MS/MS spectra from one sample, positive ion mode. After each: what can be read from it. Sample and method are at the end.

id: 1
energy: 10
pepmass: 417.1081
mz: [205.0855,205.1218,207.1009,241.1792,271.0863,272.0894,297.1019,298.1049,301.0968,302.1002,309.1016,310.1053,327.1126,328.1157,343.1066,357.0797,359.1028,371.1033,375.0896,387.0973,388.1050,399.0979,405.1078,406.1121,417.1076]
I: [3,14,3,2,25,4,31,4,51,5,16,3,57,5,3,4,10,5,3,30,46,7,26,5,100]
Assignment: Formula candidates: C15H21N4O8S+ 0.61. The first would be C15H20N4O8S as [M+H]+. Assuming C15H21N4O8S+: peaks explained: 399.0979 C15H19N4O7S+, 387.0973 C14H19N4O7S+, 371.1033 C14H19N4O6S+, 359.1028 C13H19N4O6S+, 343.1066 C13H19N4O5S+, 327.1126 C13H19N4O4S+, 301.0968 C11H17N4O4S+, 297.1019 C12H17N4O3S+, 271.0863 C10H15N4O3S+, 205.1218 C13H17O2+, 205.0855 C12H13O3+. Losses from the precursor: H2O to 399.0979, CH2O to 387.0973.

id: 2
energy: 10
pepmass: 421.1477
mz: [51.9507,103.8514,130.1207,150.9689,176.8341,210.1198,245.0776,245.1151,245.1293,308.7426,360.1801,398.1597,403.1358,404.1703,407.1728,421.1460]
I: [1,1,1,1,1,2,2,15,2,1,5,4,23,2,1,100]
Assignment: Tentative composition C19H26NaO9+.
Annotated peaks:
245.1151: C13H18NaO3+
403.1358: C19H24NaO8+
421.1460: C19H26NaO9+ (precursor)
Possible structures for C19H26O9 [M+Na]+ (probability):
O=C(O)CCCCCCc1ccc(OC(=O)C2OC(O)C(O)C(O)C2O)cc1 0.09
COc1ccc(CC(OC2OC(C(=O)O)C(O)C(O)C2O)C(=O)C(C)C)cc1 0.03
none of these 0.88

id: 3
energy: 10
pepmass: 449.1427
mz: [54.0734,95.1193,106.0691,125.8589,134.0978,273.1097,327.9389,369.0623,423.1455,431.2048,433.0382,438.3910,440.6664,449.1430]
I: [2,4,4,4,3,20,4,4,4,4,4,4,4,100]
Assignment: Tentative composition C20H26NaO10+. This scan alone may not settle the call.

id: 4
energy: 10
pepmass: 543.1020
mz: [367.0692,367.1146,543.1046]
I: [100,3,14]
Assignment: Formula candidates: C23H24KN2O11+ 0.15. Losses from the precursor: C6H8O6 to 367.0692.

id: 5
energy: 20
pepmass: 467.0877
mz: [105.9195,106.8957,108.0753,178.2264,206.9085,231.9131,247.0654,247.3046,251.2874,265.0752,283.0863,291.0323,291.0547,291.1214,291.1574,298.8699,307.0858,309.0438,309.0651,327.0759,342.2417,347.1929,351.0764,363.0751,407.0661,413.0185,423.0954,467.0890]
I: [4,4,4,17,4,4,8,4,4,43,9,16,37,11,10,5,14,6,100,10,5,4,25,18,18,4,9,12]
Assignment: Formula candidates: C18H19N4O9S+ 0.10. Losses from the precursor: C2H4O2 to 407.0661, C6H8O6 to 291.0547.

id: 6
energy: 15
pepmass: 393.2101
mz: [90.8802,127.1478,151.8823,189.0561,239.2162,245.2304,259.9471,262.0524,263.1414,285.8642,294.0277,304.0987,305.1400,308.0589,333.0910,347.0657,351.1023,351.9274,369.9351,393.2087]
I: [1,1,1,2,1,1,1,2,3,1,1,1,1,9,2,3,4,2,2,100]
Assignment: Composition C16H34NaO9+; not identified further. This ion alone may not settle the call.

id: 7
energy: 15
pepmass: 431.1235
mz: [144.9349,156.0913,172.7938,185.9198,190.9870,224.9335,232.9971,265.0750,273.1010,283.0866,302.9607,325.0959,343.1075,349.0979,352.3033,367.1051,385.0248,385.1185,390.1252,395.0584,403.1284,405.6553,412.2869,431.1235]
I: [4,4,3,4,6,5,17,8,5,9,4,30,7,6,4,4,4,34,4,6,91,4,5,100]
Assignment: Formula candidates: C16H23N4O8S+ 0.26. Losses from the precursor: CO to 403.1284, CH2O2 to 385.1185.

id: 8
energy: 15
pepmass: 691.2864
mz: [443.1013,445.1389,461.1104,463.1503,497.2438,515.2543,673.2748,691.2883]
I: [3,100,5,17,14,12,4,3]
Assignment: Formula candidates: C37H43N2O11+ 0.38. Losses from the precursor: C6H8O6 to 515.2543.

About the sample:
Organism listed for the study: Homo sapiens
Project: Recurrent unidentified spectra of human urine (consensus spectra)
